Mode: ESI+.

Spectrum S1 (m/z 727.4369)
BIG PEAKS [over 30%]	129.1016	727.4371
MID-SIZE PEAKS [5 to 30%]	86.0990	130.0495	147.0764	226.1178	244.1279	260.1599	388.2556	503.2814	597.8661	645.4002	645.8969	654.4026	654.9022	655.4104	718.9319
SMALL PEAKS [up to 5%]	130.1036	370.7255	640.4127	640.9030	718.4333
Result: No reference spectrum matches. No formula scored well. Small ions: 147.0764 C5H11N2O3+. Retention time: 266 s.

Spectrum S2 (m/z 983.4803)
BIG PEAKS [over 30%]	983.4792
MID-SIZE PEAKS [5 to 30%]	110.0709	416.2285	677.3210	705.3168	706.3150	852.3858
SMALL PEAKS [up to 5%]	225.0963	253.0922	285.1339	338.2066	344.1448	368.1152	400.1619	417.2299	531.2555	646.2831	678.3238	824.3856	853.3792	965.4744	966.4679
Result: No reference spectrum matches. No formula scored well. Losses from the precursor: H2O to 965.4744. Small ions: 110.0709 C5H8N3+. Possible markers: 110.0709 (histidine immonium). Retention time: 275 s.

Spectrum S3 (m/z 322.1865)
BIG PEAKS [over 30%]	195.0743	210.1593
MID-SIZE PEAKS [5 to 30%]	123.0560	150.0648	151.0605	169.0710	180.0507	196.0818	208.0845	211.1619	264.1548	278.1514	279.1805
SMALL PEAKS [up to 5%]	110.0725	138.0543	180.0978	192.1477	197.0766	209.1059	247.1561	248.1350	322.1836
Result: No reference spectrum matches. No formula scored well. Small ions: 151.0605 C5H11O5+, 123.0560 C6H7N2O+. Retention time: 279 s.

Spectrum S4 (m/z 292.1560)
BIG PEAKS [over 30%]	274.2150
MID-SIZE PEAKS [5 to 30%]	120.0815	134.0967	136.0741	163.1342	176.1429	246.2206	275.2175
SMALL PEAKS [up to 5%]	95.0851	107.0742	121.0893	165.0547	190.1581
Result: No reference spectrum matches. No formula scored well. Small ions: 134.0967 C9H12N+, 120.0815 C8H10N+. Retention time: 283 s.

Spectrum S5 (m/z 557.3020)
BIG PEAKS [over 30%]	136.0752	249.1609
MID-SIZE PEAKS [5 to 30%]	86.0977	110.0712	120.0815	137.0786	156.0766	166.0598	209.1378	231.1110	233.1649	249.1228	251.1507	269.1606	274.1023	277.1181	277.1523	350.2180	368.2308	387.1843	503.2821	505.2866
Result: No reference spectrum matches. No formula scored well. Small ions: 156.0766 C6H10N3O2+, 120.0815 C8H10N+, 110.0712 C5H8N3+. Possible markers: 120.0815 (phenylalanine immonium), 110.0712 (histidine immonium). Retention time: 302 s.

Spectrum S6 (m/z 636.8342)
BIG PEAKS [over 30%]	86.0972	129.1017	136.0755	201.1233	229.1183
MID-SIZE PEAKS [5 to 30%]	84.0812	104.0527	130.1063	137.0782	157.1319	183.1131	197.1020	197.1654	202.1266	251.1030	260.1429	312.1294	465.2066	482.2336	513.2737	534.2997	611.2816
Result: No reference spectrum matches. No formula scored well. Small ions: 86.0972 C5H12N+, 84.0812 C5H10N+. Possible markers: 86.0972 (leucine or isoleucine immonium), 84.0812 (lysine or pipecolate immonium). Retention time: 307 s.

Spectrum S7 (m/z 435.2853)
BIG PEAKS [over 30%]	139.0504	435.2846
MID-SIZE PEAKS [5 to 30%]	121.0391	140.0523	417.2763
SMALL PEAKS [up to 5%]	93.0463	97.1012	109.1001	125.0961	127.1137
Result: Likely formula C24H38N2O5 ([M+H]+, ion C24H39N2O5+). Retention time: 349 s.
Peak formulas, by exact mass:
  435.2846 = precursor
  417.2763 = C24H37N2O4+ (loss of H2O)
  139.0504 = C6H7N2O2+
  125.0961 = C8H13O+
  121.0391 = C6H5N2O+
  97.1012 = C7H13+

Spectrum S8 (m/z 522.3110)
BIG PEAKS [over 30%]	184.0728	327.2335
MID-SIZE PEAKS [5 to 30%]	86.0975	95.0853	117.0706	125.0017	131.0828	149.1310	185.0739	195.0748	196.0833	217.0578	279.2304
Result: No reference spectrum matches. No formula scored well. Small ions: 117.0706 C9H9+, 95.0853 C7H11+. Retention time: 413 s.

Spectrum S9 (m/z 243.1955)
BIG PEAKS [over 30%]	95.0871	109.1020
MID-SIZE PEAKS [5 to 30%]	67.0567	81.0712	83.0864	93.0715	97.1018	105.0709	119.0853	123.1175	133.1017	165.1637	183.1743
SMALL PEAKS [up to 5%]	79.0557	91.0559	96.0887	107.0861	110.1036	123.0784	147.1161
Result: Composition C14H27O3+; not identified further. This scan alone may not settle the call. Retention time: 417 s.

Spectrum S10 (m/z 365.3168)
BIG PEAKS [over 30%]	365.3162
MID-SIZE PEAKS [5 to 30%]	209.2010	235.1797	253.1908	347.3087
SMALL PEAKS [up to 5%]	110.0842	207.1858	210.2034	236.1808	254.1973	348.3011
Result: Likely formula C22H40N2O2 ([M+H]+, ion C22H41N2O2+). This scan alone may not settle the call. Retention time: 430 s.
Peak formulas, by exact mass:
  365.3162 = precursor
  253.1908 = C14H25N2O2+ (loss of C8H16)
  209.2010 = C13H25N2+ (loss of C9H16O2)
  207.1858 = C13H23N2+ (loss of C9H18O2)

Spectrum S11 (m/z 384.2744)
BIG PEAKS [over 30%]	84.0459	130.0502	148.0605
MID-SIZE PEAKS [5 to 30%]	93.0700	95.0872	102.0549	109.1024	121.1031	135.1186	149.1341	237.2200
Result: A weak lead: FA 16:1 amide of glutamic acid, C21H37NO5, [M+H]+. Retention time: 430 s.
Peak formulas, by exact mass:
  148.0605 = C5H10NO4+
  130.0502 = C5H8NO3+
  109.1024 = C8H13+
  102.0549 = C4H8NO2+
  93.0700 = C7H9+

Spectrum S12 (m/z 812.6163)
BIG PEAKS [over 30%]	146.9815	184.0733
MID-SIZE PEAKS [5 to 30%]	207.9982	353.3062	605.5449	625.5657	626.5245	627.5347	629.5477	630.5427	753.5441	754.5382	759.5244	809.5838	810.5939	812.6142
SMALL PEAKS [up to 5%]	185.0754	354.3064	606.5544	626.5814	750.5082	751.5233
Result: A weak lead: PC 38:3, C46H86NO8P, [M+H]+. This spectrum alone may not be enough to confirm it. Retention time: 543 s.
Peak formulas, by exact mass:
  812.6142 = precursor
  754.5382 = C42H77NO8P+ (loss of C4H10)
  753.5441 = C43H78O8P+ (loss of C3H9N)
  627.5347 = C41H71O4+ (loss of C5H16NO4P)
  353.3062 = C22H41O3+
  184.0733 = C5H15NO4P+

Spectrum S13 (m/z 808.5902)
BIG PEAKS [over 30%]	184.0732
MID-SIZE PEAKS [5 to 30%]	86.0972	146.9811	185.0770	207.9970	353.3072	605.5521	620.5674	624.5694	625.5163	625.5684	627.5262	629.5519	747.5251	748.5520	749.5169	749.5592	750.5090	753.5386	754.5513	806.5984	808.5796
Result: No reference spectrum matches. No formula scored well. Losses from the precursor: C3H9N to 749.5169. Small ions: 86.0972 C5H12N+. Retention time: 566 s.

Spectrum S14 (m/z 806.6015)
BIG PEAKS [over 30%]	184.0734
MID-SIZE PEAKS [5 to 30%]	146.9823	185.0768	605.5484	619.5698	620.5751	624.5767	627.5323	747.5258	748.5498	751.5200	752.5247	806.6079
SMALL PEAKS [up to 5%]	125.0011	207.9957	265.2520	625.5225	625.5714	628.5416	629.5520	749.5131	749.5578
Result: Ion formula probably C47H85NO7P+. Retention time: 582 s.

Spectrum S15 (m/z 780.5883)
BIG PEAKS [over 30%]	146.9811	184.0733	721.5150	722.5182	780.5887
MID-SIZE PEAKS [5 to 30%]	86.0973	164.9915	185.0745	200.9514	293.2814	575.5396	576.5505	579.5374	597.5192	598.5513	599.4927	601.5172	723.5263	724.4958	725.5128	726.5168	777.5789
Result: Composition C43H84NNaO7P+; not identified further. Likely class: Glycerophospholipids. Retention time: 635 s.
Peak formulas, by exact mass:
  780.5887 = precursor
  721.5150 = C40H75NaO7P+ (loss of C3H9N)
  601.5172 = C37H70NaO4+ (loss of C6H14NO3P)
  579.5374 = C37H71O4+
  293.2814 = C18H38NaO+
  86.0973 = C5H12N+

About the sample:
Source given for the study: food metagenome
Instrument: maXis
Method: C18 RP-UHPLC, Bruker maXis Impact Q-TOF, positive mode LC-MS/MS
Extract: ethanol
Material: food and beverage
Data set: Global Foodomics dataset 3500
Keywords: food
